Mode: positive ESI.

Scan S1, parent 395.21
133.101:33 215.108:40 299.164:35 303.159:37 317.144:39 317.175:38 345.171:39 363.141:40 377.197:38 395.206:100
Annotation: Probably not a sample metabolite as such: calcium adduct ion, CaC18H33N3O4+. Confidence 0.60. Observed at 7.8 min.

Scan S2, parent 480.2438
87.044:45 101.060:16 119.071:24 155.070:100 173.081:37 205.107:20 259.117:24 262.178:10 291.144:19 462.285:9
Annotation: Fragments with one fitting formula: 155.070 C8H11O3+, 119.071 C5H11O3+, 101.060 C5H9O2+, 87.044 C4H7O2+. Observed at 8.6 min.

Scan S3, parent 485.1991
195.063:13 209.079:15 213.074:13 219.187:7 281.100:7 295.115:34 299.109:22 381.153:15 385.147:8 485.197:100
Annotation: Not annotated. Observed at 8.6 min.

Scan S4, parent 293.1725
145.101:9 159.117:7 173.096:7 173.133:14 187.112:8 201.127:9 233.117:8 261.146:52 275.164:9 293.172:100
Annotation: No confident match or formula. Observed at 8.5 min.

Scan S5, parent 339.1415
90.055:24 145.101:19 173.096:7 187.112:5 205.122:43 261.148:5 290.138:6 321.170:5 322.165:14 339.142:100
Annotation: Fragments with one fitting formula: 145.101 C11H13+, 90.055 C3H8NO2+. Observed at 7.8 min.

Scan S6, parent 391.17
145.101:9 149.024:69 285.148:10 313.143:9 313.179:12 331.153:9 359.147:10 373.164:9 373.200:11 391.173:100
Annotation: Fragments with one fitting formula: 145.101 C11H13+. Observed at 7.9 min.

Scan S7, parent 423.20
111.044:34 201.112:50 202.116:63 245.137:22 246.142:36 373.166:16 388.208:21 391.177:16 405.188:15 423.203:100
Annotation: Fragments with one fitting formula: 111.044 C6H7O2+. Observed at 8.2 min.

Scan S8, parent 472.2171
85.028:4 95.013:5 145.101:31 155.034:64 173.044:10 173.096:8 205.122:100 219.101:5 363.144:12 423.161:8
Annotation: Fragments with one fitting formula: 145.101 C11H13+. Observed at 8.3 min.

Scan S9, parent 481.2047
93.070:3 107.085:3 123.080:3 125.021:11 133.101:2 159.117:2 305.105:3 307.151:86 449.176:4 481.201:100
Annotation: No annotation. Observed at 8.7 min.

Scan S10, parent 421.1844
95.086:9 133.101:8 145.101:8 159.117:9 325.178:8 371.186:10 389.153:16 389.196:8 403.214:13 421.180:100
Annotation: Fragments with one fitting formula: 159.117 C12H15+, 145.101 C11H13+, 133.101 C10H13+, 95.086 C7H11+. Observed at 8.4 min.

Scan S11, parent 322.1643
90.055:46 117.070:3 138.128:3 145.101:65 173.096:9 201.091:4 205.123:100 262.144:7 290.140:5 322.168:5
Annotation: Fragments with one fitting formula: 145.101 C11H13+, 90.055 C3H8NO2+. Observed at 7.8 min.

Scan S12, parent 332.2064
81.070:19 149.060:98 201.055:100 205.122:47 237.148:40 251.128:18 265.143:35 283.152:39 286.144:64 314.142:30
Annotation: Fragments with one fitting formula: 81.070 C6H9+. Observed at 8.5 min.

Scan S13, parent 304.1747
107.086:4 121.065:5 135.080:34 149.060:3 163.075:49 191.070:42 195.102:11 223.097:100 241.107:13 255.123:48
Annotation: Fragments with one fitting formula: 135.080 C9H11O+. Observed at 8.5 min.

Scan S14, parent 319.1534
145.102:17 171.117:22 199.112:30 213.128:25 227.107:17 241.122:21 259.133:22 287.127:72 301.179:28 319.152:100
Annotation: Fragments with one fitting formula: 171.117 C13H15+, 145.102 C11H13+. Observed at 8.4 min.

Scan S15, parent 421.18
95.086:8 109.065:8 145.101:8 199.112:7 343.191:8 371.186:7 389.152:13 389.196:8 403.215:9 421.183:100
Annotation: Fragments with one fitting formula: 145.101 C11H13+, 109.065 C7H9O+, 95.086 C7H11+. Observed at 8.3 min.

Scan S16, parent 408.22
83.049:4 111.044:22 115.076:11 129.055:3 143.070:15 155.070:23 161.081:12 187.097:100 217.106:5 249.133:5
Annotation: Fragments with one fitting formula: 155.070 C8H11O3+, 143.070 C7H11O3+, 115.076 C6H11O2+, 111.044 C6H7O2+. Observed at 8.5 min.

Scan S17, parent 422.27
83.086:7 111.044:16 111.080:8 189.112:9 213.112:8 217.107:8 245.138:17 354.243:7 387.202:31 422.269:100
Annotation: Fragments with one fitting formula: 111.080 C7H11O+, 111.044 C6H7O2+, 83.086 C6H11+. Observed at 8.7 min.

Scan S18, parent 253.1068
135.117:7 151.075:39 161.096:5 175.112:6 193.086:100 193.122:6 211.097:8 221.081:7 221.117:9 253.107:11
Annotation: Fragments with one fitting formula: 135.117 C10H15+. Observed at 8.6 min.

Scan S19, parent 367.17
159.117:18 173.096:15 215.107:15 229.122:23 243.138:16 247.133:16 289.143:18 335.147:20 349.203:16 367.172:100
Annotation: Probably not a sample metabolite as such: calcium adduct ion, CaC14H33NO5S+. Confidence 0.51. Observed at 8.4 min.

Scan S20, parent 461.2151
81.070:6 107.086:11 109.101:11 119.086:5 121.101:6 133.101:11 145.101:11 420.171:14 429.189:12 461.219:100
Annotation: Fragments with one fitting formula: 145.101 C11H13+, 133.101 C10H13+, 121.101 C9H13+, 119.086 C9H11+, 109.101 C8H13+, 107.086 C8H11+, 81.070 C6H9+. Observed at 8.8 min.

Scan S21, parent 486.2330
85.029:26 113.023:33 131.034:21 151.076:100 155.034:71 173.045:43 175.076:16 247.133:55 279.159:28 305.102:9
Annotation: Fragments with one fitting formula: 155.034 C7H7O4+, 131.034 C5H7O4+, 113.023 C5H5O3+, 85.029 C4H5O2+. Observed at 7.9 min.

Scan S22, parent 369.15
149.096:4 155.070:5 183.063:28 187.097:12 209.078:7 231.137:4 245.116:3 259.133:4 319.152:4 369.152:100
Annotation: Unassigned. Observed at 8.6 min.

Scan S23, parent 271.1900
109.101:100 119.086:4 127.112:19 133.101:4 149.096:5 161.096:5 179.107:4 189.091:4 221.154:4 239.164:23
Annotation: Fragments with one fitting formula: 127.112 C8H15O+, 109.101 C8H13+. Observed at 8.5 min.

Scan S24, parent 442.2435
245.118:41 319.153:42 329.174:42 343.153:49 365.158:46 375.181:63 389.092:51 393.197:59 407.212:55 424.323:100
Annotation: Unknown. Observed at 8.4 min.

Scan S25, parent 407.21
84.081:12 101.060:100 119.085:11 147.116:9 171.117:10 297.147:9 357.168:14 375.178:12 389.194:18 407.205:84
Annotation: Fragments with one fitting formula: 171.117 C13H15+, 147.116 C11H15+, 119.085 C9H11+, 101.060 C5H9O2+, 84.081 C5H10N+. Observed at 8.7 min.

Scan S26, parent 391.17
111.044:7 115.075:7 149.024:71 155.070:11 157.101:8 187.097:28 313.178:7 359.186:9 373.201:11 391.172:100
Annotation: Fragments with one fitting formula: 157.101 C12H13+, 155.070 C8H11O3+, 115.075 C6H11O2+, 111.044 C6H7O2+. Observed at 8.5 min.

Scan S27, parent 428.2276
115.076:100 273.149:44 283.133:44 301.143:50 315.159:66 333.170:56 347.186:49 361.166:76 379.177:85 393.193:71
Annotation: Fragments with one fitting formula: 115.076 C6H11O2+. Observed at 7.8 min.

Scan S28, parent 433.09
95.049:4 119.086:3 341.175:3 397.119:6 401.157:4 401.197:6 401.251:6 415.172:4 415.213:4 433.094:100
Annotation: Fragments with one fitting formula: 119.086 C9H11+, 95.049 C6H7O+. Observed at 8.3 min.

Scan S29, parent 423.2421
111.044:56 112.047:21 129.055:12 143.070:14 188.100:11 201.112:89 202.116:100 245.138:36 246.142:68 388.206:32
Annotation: Tentative composition C19H36NO9+. What was isolated is the M+1 isotope of that ion. Observed at 8.2 min.

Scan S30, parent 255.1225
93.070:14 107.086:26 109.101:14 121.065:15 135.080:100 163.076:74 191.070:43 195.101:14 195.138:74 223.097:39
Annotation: Fragments with one fitting formula: 135.080 C9H11O+, 121.065 C8H9O+, 109.101 C8H13+, 107.086 C8H11+, 93.070 C7H9+. Observed at 8.5 min.

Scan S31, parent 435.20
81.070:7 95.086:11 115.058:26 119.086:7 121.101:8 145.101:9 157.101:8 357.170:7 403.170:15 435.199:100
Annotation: Fragments with one fitting formula: 157.101 C12H13+, 145.101 C11H13+, 121.101 C9H13+, 119.086 C9H11+, 95.086 C7H11+, 81.070 C6H9+. Observed at 8.4 min.

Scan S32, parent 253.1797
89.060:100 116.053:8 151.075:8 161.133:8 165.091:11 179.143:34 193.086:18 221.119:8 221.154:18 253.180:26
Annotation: Fragments with one fitting formula: 161.133 C12H17+, 89.060 C4H9O2+. Commonly read as 89.060 (polyethylene glycol unit), though other structures fit. Observed at 8.5 min.

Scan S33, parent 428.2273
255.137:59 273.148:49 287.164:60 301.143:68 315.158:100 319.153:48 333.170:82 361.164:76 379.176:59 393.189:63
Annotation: Unknown. Observed at 8.3 min.

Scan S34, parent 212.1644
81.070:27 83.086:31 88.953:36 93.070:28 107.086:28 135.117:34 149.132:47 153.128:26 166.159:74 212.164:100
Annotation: Fragments with one fitting formula: 166.159 C11H20N+, 153.128 C10H17O+, 149.132 C11H17+, 135.117 C10H15+, 107.086 C8H11+, 93.070 C7H9+, 83.086 C6H11+, 81.070 C6H9+. Observed at 8.4 min.

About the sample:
Source given for the study: environmental samples
MS platform: Q Exactive
Material: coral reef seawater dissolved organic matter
Setting: coral reef
Extract: PPL solid phase extraction
Study: Coral Reef DOM - HRAMP
